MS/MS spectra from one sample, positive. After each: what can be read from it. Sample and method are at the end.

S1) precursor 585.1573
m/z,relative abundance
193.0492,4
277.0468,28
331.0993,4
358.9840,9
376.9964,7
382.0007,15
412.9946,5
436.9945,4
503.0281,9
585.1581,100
Tentative composition C27H30NaO13+. RT 244 s.

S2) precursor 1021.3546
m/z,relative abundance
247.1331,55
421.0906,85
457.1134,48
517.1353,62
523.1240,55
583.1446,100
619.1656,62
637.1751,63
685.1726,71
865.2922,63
Likely formula C48H60O24 ([M+H]+, ion C48H61O24+). Estimated probability 0.76. RT 249 s.
Assigned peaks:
637.1751 C29H33O16+
619.1656 C29H31O15+
583.1446 C29H27O13+
517.1353 C25H25O12+
457.1134 C23H21O10+
421.0906 C23H17O8+
247.1331 C15H19O3+

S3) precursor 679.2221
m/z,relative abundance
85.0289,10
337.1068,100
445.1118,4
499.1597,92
[M+H]+ of C32H38O16; a weak lead is Luteone 4',7-O-diglucoside, CC(C)=CCc1c(OC2OC(CO)C(O)C(O)C2O)cc2occ(-c3ccc(OC4OC(CO)C(O)C(O)C4O)cc3O)c(=O)c2c1O or something close to it. Likely class: Isoflavonoids. Estimated probability 0.58. RT 252 s.
Assigned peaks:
499.1597 C26H27O10+
445.1118 C22H21O10+
337.1068 C20H17O5+
85.0289 C4H5O2+

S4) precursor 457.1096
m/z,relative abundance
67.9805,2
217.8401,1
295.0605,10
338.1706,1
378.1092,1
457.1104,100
Tentative composition C21H22NaO10+. Possibly formed in the source. Estimated probability 0.90. RT 256 s.
Assigned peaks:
457.1104 C21H22NaO10+ precursor
295.0605 C17H11O5+

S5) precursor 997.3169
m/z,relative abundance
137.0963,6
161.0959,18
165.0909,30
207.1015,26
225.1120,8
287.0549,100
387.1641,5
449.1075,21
[M+H-2H2O]+ of C45H60O27; a weak lead is CC1OC(OCC2OC(Oc3c(-c4ccc(O)cc4)oc4cc(OC5OC(C)C(O)C(O)C5O)cc(O)c4c3=O)C(OC3OC(C)C(O)C(OC4OC(C)C(O)C(O)C4O)C3O)C(O)C2O)C(O)C(O)C1O or something close to it. Estimated probability 0.50. RT 263 s.
Assigned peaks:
449.1075 C21H21O11+
387.1641 C18H27O9+
287.0549 C15H11O6+
225.1120 C12H17O4+
207.1015 C12H15O3+
165.0909 C10H13O2+
161.0959 C11H13O+
137.0963 C9H13O+

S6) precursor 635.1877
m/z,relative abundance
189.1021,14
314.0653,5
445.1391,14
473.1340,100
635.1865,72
Tentative composition C35H32NaO10+. Another ion of the same compound would help confirm this. RT 264 s.

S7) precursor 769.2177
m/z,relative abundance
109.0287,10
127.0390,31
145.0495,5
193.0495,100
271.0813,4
Tentative composition C34H41O20+. Estimated probability 0.70. RT 265 s.
Assigned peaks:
271.0813 C12H15O7+
193.0495 C10H9O4+
145.0495 C6H9O4+
127.0390 C6H7O3+
109.0287 C6H5O2+

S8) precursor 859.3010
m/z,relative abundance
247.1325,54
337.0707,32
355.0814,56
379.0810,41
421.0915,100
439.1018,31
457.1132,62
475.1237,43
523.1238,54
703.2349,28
Likely formula C42H50O19 ([M+H]+, ion C42H51O19+). Estimated probability 0.81. RT 269 s.
Assigned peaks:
523.1238 C27H23O11+
475.1237 C23H23O11+
457.1132 C23H21O10+
439.1018 C23H19O9+
421.0915 C23H17O8+
379.0810 C21H15O7+
355.0814 C19H15O7+
337.0707 C19H13O6+
247.1325 C15H19O3+

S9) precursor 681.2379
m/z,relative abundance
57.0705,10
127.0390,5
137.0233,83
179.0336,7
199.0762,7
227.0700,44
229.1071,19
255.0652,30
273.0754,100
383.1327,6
Tentative composition C32H41O16+. Estimated probability 0.61. RT 275 s.
Assigned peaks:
383.1327 C18H23O9+
273.0754 C15H13O5+
255.0652 C15H11O4+
229.1071 C11H17O5+
227.0700 C14H11O3+
199.0762 C13H11O2+
179.0336 C9H7O4+
137.0233 C7H5O3+
127.0390 C6H7O3+
57.0705 C4H9+

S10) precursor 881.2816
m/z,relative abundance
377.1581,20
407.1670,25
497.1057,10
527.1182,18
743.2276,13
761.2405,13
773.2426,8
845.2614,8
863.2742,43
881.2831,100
Likely formula C42H50O19 ([M+Na]+, ion C42H50NaO19+). Another ion of the same compound would help confirm this. Estimated probability 0.72. RT 275 s.
Assigned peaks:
881.2831 C42H50NaO19+ precursor
863.2742 C42H48NaO18+ loss of H2O
761.2405 C38H42NaO15+
527.1182 C26H23O12+
497.1057 C23H22NaO11+
407.1670 C19H28NaO8+
377.1581 C18H26NaO7+

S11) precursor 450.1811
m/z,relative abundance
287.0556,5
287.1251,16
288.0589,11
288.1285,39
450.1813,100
Tentative composition C21H30NaO9+. What was isolated is the M+1 isotope of that ion. RT 276 s.

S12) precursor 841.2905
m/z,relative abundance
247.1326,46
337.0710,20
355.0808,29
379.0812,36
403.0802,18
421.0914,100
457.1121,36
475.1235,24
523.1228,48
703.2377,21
Likely formula C42H48O18 ([M+H]+, ion C42H49O18+). Estimated probability 0.75. RT 276 s.
Assigned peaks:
703.2377 C38H39O13+
523.1228 C27H23O11+
475.1235 C23H23O11+
457.1121 C23H21O10+
421.0914 C23H17O8+
403.0802 C23H15O7+
379.0812 C21H15O7+
355.0808 C19H15O7+
337.0710 C19H13O6+
247.1326 C15H19O3+

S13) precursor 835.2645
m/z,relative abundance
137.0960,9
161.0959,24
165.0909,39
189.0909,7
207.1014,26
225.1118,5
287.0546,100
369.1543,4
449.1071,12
Likely formula C39H46O20 ([M+H]+, ion C39H47O20+). Estimated probability 0.76. RT 278 s.
Assigned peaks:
449.1071 C21H21O11+
369.1543 C18H25O8+
287.0546 C15H11O6+
225.1118 C12H17O4+
207.1014 C12H15O3+
189.0909 C12H13O2+
165.0909 C10H13O2+
161.0959 C11H13O+
137.0960 C9H13O+

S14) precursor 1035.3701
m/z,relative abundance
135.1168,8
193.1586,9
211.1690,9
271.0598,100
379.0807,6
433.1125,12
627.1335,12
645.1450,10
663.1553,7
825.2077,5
Tentative composition C48H60N4NaO20+. Another ion of the same compound would help confirm this. Estimated probability 0.56. RT 279 s.
Assigned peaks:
211.1690 C13H23O2+
193.1586 C13H21O+
135.1168 C10H15+

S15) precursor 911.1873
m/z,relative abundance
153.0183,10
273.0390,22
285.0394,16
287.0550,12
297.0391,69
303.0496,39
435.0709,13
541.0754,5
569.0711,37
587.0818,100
Likely formula C42H38O23 ([M+H]+, ion C42H39O23+). Estimated probability 0.79. RT 281 s.
Assigned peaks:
587.0818 C30H19O13+
569.0711 C30H17O12+
541.0754 C29H17O11+
435.0709 C23H15O9+
303.0496 C15H11O7+
297.0391 C16H9O6+
287.0550 C15H11O6+
285.0394 C15H9O6+
273.0390 C14H9O6+
153.0183 C7H5O4+

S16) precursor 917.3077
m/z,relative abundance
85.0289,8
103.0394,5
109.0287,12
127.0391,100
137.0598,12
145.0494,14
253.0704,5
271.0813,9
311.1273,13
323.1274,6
Low-mass fragments fit 145.0494 C6H9O4+, 137.0598 C8H9O2+, 127.0391 C6H7O3+, 109.0287 C6H5O2+, 85.0289 C4H5O2+. RT 282 s.

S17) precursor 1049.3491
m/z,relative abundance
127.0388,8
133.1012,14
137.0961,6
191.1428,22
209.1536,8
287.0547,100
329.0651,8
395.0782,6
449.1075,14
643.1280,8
Low-mass fragments fit 137.0961 C9H13O+, 133.1012 C10H13+, 127.0388 C6H7O3+. RT 286 s.

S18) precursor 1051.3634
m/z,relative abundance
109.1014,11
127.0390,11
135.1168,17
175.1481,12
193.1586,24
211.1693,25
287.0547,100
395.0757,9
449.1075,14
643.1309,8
Low-mass fragments fit 135.1168 C10H15+, 127.0390 C6H7O3+, 109.1014 C8H13+. RT 287 s.

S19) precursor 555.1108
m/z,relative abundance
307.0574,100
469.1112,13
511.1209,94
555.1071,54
Mass differences fit CO2 to 511.1209, C3H2O3 to 469.1112. Tentative formulas, best first: C25H24NaO13+, score 0.71; C22H28KO14+, score 0.19. If right, neutral C25H24O13, [M+Na]+. Assuming C25H24NaO13+: assigned ions: 511.1209 C24H24NaO11+, 469.1112 C22H22NaO10+, 307.0574 C16H12NaO5+. RT 289 s.

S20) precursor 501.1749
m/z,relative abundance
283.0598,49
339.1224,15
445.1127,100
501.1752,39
Tentative composition C26H29O10+. Possibly formed in the source. Estimated probability 0.73. RT 299 s.
Assigned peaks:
501.1752 C26H29O10+ precursor
445.1127 C22H21O10+ loss of C4H8
339.1224 C20H19O5+
283.0598 C16H11O5+

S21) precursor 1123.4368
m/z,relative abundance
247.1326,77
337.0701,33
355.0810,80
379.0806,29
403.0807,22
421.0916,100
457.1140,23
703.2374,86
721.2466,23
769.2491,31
No annotation. RT 302 s.

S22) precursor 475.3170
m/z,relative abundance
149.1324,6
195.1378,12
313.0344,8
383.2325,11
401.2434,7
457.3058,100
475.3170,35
Tentative composition C30H44NaO3+. Another ion of the same compound would help confirm this. RT 304 s.

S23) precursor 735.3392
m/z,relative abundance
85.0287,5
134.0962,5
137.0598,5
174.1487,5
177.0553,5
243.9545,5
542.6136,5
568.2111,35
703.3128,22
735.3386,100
Mass differences fit CH4O to 703.3128. Low-mass fragments fit 174.1487 C9H20NO2+, 137.0598 C8H9O2+, 134.0962 C9H12N+, 85.0287 C4H5O2+. RT 304 s.

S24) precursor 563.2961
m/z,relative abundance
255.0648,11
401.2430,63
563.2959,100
Tentative composition C29H43N2O9+. Estimated probability 0.51. RT 307 s.
Assigned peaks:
563.2959 C29H43N2O9+ precursor
401.2430 C23H33N2O4+
255.0648 C15H11O4+

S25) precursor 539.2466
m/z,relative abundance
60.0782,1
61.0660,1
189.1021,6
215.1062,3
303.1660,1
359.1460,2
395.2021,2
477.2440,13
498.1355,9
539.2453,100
The ion is C25H40NaO11+. This scan alone may not settle the call. RT 312 s.

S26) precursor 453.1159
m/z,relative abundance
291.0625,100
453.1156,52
Tentative composition C22H22NaO9+. Estimated probability 0.52. RT 315 s.
Assigned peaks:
453.1156 C22H22NaO9+ precursor
291.0625 C16H12NaO4+

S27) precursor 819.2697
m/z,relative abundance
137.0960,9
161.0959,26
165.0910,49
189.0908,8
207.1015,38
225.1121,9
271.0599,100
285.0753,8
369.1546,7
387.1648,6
Low-mass fragments fit 165.0910 C10H13O2+, 137.0960 C9H13O+. RT 316 s.

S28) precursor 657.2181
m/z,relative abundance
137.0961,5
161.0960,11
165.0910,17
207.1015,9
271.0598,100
Tentative formulas, best first: C33H37O14+, score 0.65. If right, neutral C33H36O14, [M+H]+. Assuming C33H37O14+: fragments: 271.0598 C15H11O5+, 207.1015 C12H15O3+, 165.0910 C10H13O2+, 161.0960 C11H13O+, 137.0961 C9H13O+. RT 317 s.

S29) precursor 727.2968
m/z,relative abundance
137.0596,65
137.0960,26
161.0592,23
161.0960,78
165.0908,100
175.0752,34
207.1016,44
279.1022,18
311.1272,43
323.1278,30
Low-mass fragments fit 137.0960 C9H13O+. Tentative formulas, best first: C38H47O14+, score 0.31; C39H43N4O10+, score 0.28. RT 318 s.

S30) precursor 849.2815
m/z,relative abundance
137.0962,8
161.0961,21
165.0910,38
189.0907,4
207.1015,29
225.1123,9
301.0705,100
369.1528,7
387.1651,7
Low-mass fragments fit 165.0910 C10H13O2+, 137.0962 C9H13O+. RT 319 s.

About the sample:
Organism or sample type: Baptisia tinctoria
Instrument: Orbitrap Fusion
Setting: botanical garden, adult live plants
Material: flower
Dataset: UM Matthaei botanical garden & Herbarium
